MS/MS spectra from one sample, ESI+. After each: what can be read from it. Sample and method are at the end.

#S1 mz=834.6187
85.1013 / 2; 87.0441 / 17 <C4H7O2+>; 89.0597 / 100 <C4H9O2+>; 95.0852 / 1; 107.0702 / 2; 117.0909 / 2; 131.0705 / 3; 133.0858 / 52 <C6H13O3+>; 175.0965 / 2; 177.1121 / 14 <C8H17O4+>; 221.1389 / 2; 283.1744 / 1; 635.3868 / 5 <C28H59O15+>; 834.6110 / 2 <C41H88NO15+ (precursor)>
Result: Tentatively CCCCCCCCCCCCCOCCOCCOCCOCCOCCOCCOCCOCCOCCOCCOCCOCCOCCOCCO or a related isomer (C41H84O15, [M+NH4]+). Likely class: Organooxygen compounds. It comes off at 401 s.
Ranked candidates for C41H84O15 [M+NH4]+: CCCCCCCCCCCCCOCCOCCOCCOCCOCCOCCOCCOCCOCCOCCOCCOCCOCCOCCO: 0.37 | CC(C)CCCCCCCCCCOCCOCCOCCOCCOCCOCCOCCOCCOCCOCCOCCOCCOCCOCCO: 0.05 | not listed: 0.58

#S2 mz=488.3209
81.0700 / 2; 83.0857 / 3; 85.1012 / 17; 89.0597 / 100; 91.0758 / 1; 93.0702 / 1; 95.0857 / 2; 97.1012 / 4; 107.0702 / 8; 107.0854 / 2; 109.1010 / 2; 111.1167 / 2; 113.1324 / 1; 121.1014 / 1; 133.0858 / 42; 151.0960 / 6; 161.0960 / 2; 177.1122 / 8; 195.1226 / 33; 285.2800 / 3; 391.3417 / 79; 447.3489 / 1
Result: Fragments with one fitting formula: 133.0858 C6H13O3+, 107.0702 C4H11O3+, 89.0597 C4H9O2+, 85.1012 C6H13+. Commonly read as 133.0858 (polyethylene glycol unit), 89.0597 (polyethylene glycol unit), though other structures fit. No formula scored well. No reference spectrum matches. It comes off at 412 s.

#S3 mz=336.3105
81.0699 / 3; 83.0856 / 4; 85.1013 / 19 <C6H13+>; 89.0597 / 100; 95.0853 / 4 <C7H11+>; 97.1011 / 4 <C7H13+>; 99.1170 / 1; 107.0702 / 6 <C4H11O3+>; 107.0860 / 1; 109.1010 / 2; 111.1166 / 2; 113.0252 / 1; 133.0858 / 21; 151.0964 / 41 <C6H15O4+>; 161.1315 / 1; 175.9217 / 1; 319.2830 / 17 <C18H39O4+ loss of NH3>
Result: Likely Triethylene Glycol Monododecyl Ether, CCCCCCCCCCCCOCCOCCOCCO or a close isomer (C18H38O4, [M+NH4]+). Likely class: Organooxygen compounds. It comes off at 399 s.
Ranked candidates for C18H38O4 [M+NH4]+: Triethylene Glycol Monododecyl Ether, CCCCCCCCCCCCOCCOCCOCCO: 0.72 | 2-[2-[2-(10-methylundecoxy)ethoxy]ethoxy]ethanol, CC(C)CCCCCCCCCOCCOCCOCCO: 0.06 | 2-[2-[2-(3-methylundecoxy)ethoxy]ethoxy]ethanol, CCCCCCCCC(C)CCOCCOCCOCCO: 0.05 | 2-[2-[2-(9-methylundecoxy)ethoxy]ethoxy]ethanol, CCC(C)CCCCCCCCOCCOCCOCCO: 0.04 | 2-[2-[2-(5-methylundecoxy)ethoxy]ethoxy]ethanol, CCCCCCC(C)CCCCOCCOCCOCCO: 0.03 | not listed: 0.10

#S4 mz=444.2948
81.0699 / 7 <C6H9+>; 83.0855 / 4; 85.1011 / 14 <C6H13+>; 89.0597 / 100 <C4H9O2+>; 93.0697 / 3; 95.0856 / 8 <C7H11+>; 97.0650 / 2; 97.1011 / 6 <C7H13+>; 105.0700 / 2; 107.0702 / 8 <C4H11O3+>; 107.0853 / 5 <C8H11+>; 109.1013 / 11 <C8H13+>; 110.1046 / 2; 111.1169 / 4; 119.0858 / 3; 121.1009 / 5 <C9H13+>; 122.1039 / 2; 123.1166 / 3; 129.0558 / 2; 133.0856 / 23 <C6H13O3+>; 133.1011 / 3; 135.1166 / 3; 147.1166 / 3; 148.1202 / 3; 149.1327 / 4 <C11H17+>; 151.0964 / 64 <C6H15O4+>; 203.1778 / 2; 285.2776 / 3; 296.7296 / 2; 347.3152 / 56
Result: Best ion formula, uncertain: C23H42NO7+. This spectrum alone may not be enough to confirm it. It comes off at 407 s.

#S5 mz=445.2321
81.0699 / 1 <C6H9+>; 93.0697 / 1; 95.0855 / 2 <C7H11+>; 105.0700 / 1; 107.0854 / 1 <C8H11+>; 109.1009 / 1 <C8H13+>; 119.0856 / 1; 121.1009 / 1 <C9H13+>; 123.0049 / 1; 133.1006 / 1; 135.1164 / 1; 145.1011 / 1; 147.1164 / 1 <C11H15+>; 157.1011 / 1; 177.0285 / 4 <C4H11NaO4P+>; 179.0676 / 17 <C8H12NaO3+>; 197.0780 / 1; 202.9708 / 1 <C4H5NaO6P+>; 213.0277 / 1 <C7H11NaO4P+>; 231.0392 / 3 <C7H13NaO5P+>; 233.0919 / 1 <C8H19NaO4P+>; 241.0228 / 1; 259.0339 / 17 <C8H13NaO6P+>; 277.0448 / 1 <C8H15NaO7P+>; 287.1014 / 6 <C11H21NaO5P+>; 289.1166 / 1 <C11H23NaO5P+>; 315.0964 / 20 <C12H21NaO6P+>; 333.1071 / 7 <C12H23NaO7P+>; 343.1640 / 9 <C15H29NaO5P+>; 345.1805 / 2 <C15H31NaO5P+>; 371.1593 / 6 <C16H29NaO6P+ loss of C4H10O>; 389.1696 / 20 <C16H31NaO7P+ loss of C4H8>; 445.2321 / 100 <C20H39NaO7P+ (precursor)>
Result: [M+Na]+ of C20H39O7P; best candidate, uncertain: dibutyl 2-dibutoxyphosphorylbutanedioate, CCCCOC(=O)CC(C(=O)OCCCC)P(=O)(OCCCC)OCCCC. Likely class: Organic phosphonic acids and derivatives. It comes off at 405 s.
Ranked candidates for C20H39O7P [M+Na]+: dibutyl 2-dibutoxyphosphorylbutanedioate, CCCCOC(=O)CC(C(=O)OCCCC)P(=O)(OCCCC)OCCCC: 0.54 | CC(C)COC(=O)CC(C(=O)OCC(C)C)P(=O)(OCC(C)C)OCC(C)C (in silico): 0.06 | not listed: 0.40

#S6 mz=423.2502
134.9838 / 4 <C3H4O4P+>; 152.9946 / 34 <C3H6O5P+>; 162.9789 / 29 <C4H4O5P+>; 180.9894 / 100 <C4H6O6P+>; 198.9999 / 5 <C4H8O7P+>; 237.0520 / 8 <C8H14O6P+>; 293.1145 / 2; 311.1251 / 3; 367.1889 / 1
Result: [M+H]+ of C20H39O7P; best candidate, uncertain: dibutyl 2-dibutoxyphosphorylbutanedioate, CCCCOC(=O)CC(C(=O)OCCCC)P(=O)(OCCCC)OCCCC. Likely class: Organic phosphonic acids and derivatives. It comes off at 405 s.
Ranked candidates for C20H39O7P [M+H]+: dibutyl 2-dibutoxyphosphorylbutanedioate, CCCCOC(=O)CC(C(=O)OCCCC)P(=O)(OCCCC)OCCCC: 0.64 | not listed: 0.36

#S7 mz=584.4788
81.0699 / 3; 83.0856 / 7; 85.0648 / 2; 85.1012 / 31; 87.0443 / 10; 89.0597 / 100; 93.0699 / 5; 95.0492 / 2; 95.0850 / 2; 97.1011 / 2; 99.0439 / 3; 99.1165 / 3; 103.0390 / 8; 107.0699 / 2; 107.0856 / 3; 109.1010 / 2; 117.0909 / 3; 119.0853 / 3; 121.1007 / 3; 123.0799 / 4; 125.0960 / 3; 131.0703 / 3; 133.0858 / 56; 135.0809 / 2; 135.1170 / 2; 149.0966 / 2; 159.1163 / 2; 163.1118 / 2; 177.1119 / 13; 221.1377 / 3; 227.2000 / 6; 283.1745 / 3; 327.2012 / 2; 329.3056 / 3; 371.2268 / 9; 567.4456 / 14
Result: Fragments with one fitting formula: 133.0858 C6H13O3+, 103.0390 C4H7O3+, 93.0699 C7H9+, 89.0597 C4H9O2+, 87.0443 C4H7O2+, 85.1012 C6H13+, 83.0856 C6H11+. Commonly read as 133.0858 (polyethylene glycol unit), 89.0597 (polyethylene glycol unit), though other structures fit. No formula scored well. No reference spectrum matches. It comes off at 406 s.

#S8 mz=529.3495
81.0699 / 5 <C6H9+>; 89.0596 / 5; 93.0698 / 5 <C7H9+>; 95.0854 / 10 <C7H11+>; 107.0855 / 5 <C8H11+>; 109.1011 / 4 <C8H13+>; 119.0854 / 10 <C9H11+>; 121.1012 / 5 <C9H13+>; 125.0960 / 5 <C8H13O+>; 133.1012 / 7 <C10H13+>; 135.1167 / 7 <C10H15+>; 145.1007 / 6 <C11H13+>; 147.1167 / 7 <C11H15+>; 159.1167 / 8 <C12H15+>; 161.1321 / 5 <C12H17+>; 163.1115 / 7 <C11H15O+>; 185.1322 / 5 <C14H17+>; 187.1116 / 11 <C13H15O+>; 189.1272 / 4 <C13H17O+>; 189.1634 / 29 <C14H21+>; 191.1791 / 7 <C14H23+>; 203.1794 / 6 <C15H23+>; 205.1217 / 6 <C13H17O2+>; 219.1380 / 10 <C14H19O2+>; 221.1148 / 7 <C11H18NaO3+>; 297.1830 / 5 <C18H26NaO2+>; 329.2088 / 7 <C19H30NaO3+>; 376.1765 / 5; 387.2504 / 18 <C22H36NaO4+>; 391.2981 / 4; 397.2725 / 10 <C24H38NaO3+>; 413.2643 / 7 <C24H38NaO4+>; 451.3207 / 17 <C30H43O3+ loss of H7NaO3>; 469.3311 / 12 <C30H45O4+ loss of H5NaO2>; 511.3401 / 23 <C30H48NaO5+ loss of H2O>; 529.3502 / 100 <C30H50NaO6+ (precursor)>
Result: Best ion formula, uncertain: C30H50NaO6+. This scan alone may not settle the call. It comes off at 413 s.

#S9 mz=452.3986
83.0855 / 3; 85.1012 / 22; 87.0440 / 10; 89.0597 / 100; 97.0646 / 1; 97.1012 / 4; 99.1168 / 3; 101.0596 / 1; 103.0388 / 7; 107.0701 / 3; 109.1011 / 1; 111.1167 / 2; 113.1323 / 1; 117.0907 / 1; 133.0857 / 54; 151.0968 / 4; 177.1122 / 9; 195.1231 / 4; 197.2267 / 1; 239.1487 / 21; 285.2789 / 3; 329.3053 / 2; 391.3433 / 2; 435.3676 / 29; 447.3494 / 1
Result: Fragments with one fitting formula: 133.0857 C6H13O3+, 103.0388 C4H7O3+, 89.0597 C4H9O2+, 87.0440 C4H7O2+, 85.1012 C6H13+. Commonly read as 133.0857 (polyethylene glycol unit), 89.0597 (polyethylene glycol unit), though other structures fit. No formula scored well. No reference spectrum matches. It comes off at 415 s.

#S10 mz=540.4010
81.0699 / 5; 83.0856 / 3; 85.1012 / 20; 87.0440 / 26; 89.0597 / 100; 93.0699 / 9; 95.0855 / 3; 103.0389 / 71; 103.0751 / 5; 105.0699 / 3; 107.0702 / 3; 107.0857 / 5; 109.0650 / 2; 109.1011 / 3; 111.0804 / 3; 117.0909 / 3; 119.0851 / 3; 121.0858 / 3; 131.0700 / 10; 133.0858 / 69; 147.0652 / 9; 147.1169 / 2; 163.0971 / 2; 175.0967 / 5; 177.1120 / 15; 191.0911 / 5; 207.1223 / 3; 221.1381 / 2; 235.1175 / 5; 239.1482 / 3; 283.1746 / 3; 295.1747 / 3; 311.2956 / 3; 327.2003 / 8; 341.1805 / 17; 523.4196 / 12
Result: Fragments with one fitting formula: 147.0652 C6H11O4+, 133.0858 C6H13O3+, 131.0700 C6H11O3+, 103.0389 C4H7O3+, 93.0699 C7H9+, 89.0597 C4H9O2+, 87.0440 C4H7O2+, 85.1012 C6H13+. Commonly read as 133.0858 (polyethylene glycol unit), 89.0597 (polyethylene glycol unit), though other structures fit. Ranked ion formulas (unconfirmed): C29H54N3O6+, score 0.25; C27H59NO7P+, score 0.23. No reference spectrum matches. It comes off at 409 s.

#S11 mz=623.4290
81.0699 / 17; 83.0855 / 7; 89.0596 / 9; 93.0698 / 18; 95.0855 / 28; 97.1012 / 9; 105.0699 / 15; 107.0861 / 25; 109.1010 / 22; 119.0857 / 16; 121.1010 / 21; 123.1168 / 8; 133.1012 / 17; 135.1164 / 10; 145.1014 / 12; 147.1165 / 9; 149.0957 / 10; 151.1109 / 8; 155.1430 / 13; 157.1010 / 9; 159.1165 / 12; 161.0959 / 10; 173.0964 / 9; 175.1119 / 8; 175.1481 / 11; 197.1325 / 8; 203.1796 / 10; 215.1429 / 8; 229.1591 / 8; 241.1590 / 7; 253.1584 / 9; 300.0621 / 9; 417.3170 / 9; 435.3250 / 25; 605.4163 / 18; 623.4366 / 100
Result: Fragments with one fitting formula: 159.1165 C12H15+, 157.1010 C12H13+, 155.1430 C10H19O+, 149.0957 C10H13O+, 147.1165 C11H15+, 145.1014 C11H13+, 135.1164 C10H15+, 133.1012 C10H13+, 123.1168 C9H15+, 121.1010 C9H13+, 119.0857 C9H11+, 109.1010 C8H13+, 105.0699 C8H9+, 97.1012 C7H13+, 95.0855 C7H11+, 93.0698 C7H9+, 89.0596 C4H9O2+, 83.0855 C6H11+, 81.0699 C6H9+. Commonly read as 89.0596 (polyethylene glycol unit), though other structures fit. No formula scored well. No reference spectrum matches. It comes off at 408 s.

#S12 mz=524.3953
81.0701 / 34 <C6H9+>; 83.0491 / 12 <C5H7O+>; 83.0856 / 10 <C6H11+>; 85.0649 / 13 <C5H9O+>; 89.0596 / 37; 91.0540 / 10 <C7H7+>; 93.0700 / 35 <C7H9+>; 95.0490 / 16 <C6H7O+>; 95.0855 / 33 <C7H11+>; 97.1012 / 13 <C7H13+>; 99.0439 / 11 <C5H7O2+>; 99.0805 / 17 <C6H11O+>; 105.0696 / 26 <C8H9+>; 107.0854 / 45 <C8H11+>; 109.0649 / 12 <C7H9O+>; 109.1011 / 63 <C8H13+>; 111.0808 / 12 <C7H11O+>; 119.0854 / 22 <C9H11+>; 121.1012 / 16 <C9H13+>; 123.0803 / 11 <C8H11O+>; 125.0961 / 45 <C8H13O+>; 127.1115 / 17 <C8H15O+>; 131.0850 / 10 <C10H11+>; 133.0860 / 12; 133.1010 / 26 <C10H13+>; 135.0800 / 10 <C9H11O+>; 135.1163 / 20 <C10H15+>; 143.1066 / 30 <C8H15O2+>; 145.1012 / 11 <C11H13+>; 147.1169 / 19 <C11H15+>; 151.1120 / 20 <C10H15O+>; 159.1165 / 12 <C12H15+>; 173.1337 / 10; 209.1534 / 14 <C13H21O2+>; 227.2004 / 13 <C14H27O2+>; 255.2317 / 100 <C16H31O2+>
Result: Best ion formula, uncertain: C30H54NO6+. Another ion of the same compound would help confirm this. It comes off at 414 s.

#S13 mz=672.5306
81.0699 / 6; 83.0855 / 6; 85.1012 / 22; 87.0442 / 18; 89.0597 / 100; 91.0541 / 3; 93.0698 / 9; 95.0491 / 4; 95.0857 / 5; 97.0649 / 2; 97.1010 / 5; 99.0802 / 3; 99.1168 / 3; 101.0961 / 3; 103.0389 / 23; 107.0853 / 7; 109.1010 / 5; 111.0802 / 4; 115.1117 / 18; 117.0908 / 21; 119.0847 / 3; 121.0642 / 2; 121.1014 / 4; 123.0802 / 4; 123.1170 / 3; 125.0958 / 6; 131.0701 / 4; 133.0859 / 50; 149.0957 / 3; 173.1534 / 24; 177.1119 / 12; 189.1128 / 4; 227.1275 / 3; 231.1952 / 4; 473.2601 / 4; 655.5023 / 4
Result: Fragments with one fitting formula: 173.1534 C10H21O2+, 133.0859 C6H13O3+, 125.0958 C8H13O+, 117.0908 C6H13O2+, 115.1117 C7H15O+, 109.1010 C8H13+, 107.0853 C8H11+, 103.0389 C4H7O3+, 93.0698 C7H9+, 89.0597 C4H9O2+, 87.0442 C4H7O2+, 85.1012 C6H13+, 83.0855 C6H11+, 81.0699 C6H9+. Commonly read as 133.0859 (polyethylene glycol unit), 89.0597 (polyethylene glycol unit), though other structures fit. No formula scored well. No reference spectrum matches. It comes off at 407 s.

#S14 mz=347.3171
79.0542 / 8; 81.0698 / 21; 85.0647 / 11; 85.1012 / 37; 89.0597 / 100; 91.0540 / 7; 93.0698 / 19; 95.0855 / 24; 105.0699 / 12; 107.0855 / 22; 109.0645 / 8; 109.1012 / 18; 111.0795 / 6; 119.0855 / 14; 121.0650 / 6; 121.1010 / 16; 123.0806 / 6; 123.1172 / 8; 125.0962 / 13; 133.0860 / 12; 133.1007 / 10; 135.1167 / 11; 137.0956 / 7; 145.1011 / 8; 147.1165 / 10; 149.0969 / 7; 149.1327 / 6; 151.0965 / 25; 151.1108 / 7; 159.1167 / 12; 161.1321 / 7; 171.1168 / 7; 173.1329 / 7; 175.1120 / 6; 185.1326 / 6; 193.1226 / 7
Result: Fragments with one fitting formula: 151.0965 C6H15O4+, 147.1165 C11H15+, 145.1011 C11H13+, 135.1167 C10H15+, 133.1007 C10H13+, 133.0860 C6H13O3+, 125.0962 C8H13O+, 123.1172 C9H15+, 123.0806 C8H11O+, 121.1010 C9H13+, 121.0650 C8H9O+, 119.0855 C9H11+, 109.1012 C8H13+, 109.0645 C7H9O+, 107.0855 C8H11+, 105.0699 C8H9+, 95.0855 C7H11+, 93.0698 C7H9+, 91.0540 C7H7+, 89.0597 C4H9O2+, 85.1012 C6H13+, 85.0647 C5H9O+, 81.0698 C6H9+, 79.0542 C6H7+. Commonly read as 89.0597 (polyethylene glycol unit), though other structures fit. No formula scored well. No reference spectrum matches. It comes off at 409 s.

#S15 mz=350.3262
83.0855 / 4 <C6H11+>; 85.1013 / 43 <C6H13+>; 89.0597 / 100; 99.1166 / 7 <C7H15+>; 107.0701 / 6 <C4H11O3+>; 133.0858 / 24; 151.0965 / 78 <C6H15O4+>; 206.0601 / 3; 226.8279 / 3; 333.3006 / 26 <C19H41O4+ loss of NH3>
Result: Tentatively 2-[2-(2-tridecoxyethoxy)ethoxy]ethanol, CCCCCCCCCCCCCOCCOCCOCCO or a related isomer (C19H40O4, [M+NH4]+). Likely class: Organooxygen compounds. It comes off at 400 s.
Ranked candidates for C19H40O4 [M+NH4]+: 2-[2-(2-tridecoxyethoxy)ethoxy]ethanol, CCCCCCCCCCCCCOCCOCCOCCO: 0.57 | not listed: 0.43

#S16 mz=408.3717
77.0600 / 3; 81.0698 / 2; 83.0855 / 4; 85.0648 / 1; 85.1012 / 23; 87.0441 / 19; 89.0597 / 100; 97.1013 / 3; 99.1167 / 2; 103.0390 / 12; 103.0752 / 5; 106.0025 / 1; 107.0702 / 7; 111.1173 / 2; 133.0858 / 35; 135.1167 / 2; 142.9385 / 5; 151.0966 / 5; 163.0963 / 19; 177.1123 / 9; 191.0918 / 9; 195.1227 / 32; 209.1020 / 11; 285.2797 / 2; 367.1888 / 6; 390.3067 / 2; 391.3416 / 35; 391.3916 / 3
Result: Fragments with one fitting formula: 151.0966 C6H15O4+, 133.0858 C6H13O3+, 107.0702 C4H11O3+, 103.0390 C4H7O3+, 89.0597 C4H9O2+, 87.0441 C4H7O2+, 85.1012 C6H13+. Commonly read as 133.0858 (polyethylene glycol unit), 89.0597 (polyethylene glycol unit), though other structures fit. No formula scored well. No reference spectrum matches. It comes off at 412 s.

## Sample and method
Organism listed for the study: Homo sapiens
Instrument: Q Exactive
Run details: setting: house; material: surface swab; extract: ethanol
Dataset: Homechem LCMS data
